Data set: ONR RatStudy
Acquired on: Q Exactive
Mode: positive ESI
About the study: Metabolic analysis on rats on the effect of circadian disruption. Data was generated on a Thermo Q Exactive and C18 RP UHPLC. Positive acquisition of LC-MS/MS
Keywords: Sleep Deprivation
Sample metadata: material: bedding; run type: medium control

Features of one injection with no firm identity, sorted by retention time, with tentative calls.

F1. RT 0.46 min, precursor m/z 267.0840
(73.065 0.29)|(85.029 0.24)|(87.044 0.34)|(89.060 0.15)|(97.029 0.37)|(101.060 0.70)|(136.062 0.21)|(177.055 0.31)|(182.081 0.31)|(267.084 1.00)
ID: Fragments with one fitting formula: 89.060 C4H9O2+, 87.044 C4H7O2+, 85.029 C4H5O2+, 73.065 C4H9O+.

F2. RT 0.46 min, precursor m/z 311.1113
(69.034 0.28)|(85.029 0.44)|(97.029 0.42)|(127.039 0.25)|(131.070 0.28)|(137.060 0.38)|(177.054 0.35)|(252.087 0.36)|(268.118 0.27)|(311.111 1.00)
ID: Fragments with one fitting formula: 85.029 C4H5O2+, 69.034 C4H5O+. Ranked ion formulas (unconfirmed): C15H19O7+, score 0.13.

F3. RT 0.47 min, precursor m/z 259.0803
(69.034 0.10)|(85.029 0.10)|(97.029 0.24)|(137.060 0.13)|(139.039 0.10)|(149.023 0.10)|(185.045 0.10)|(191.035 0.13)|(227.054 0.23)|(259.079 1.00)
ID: Losses from the precursor: CH4O to 227.054, C6H10O5 to 97.029. Fragments with one fitting formula: 85.029 C4H5O2+, 69.034 C4H5O+.
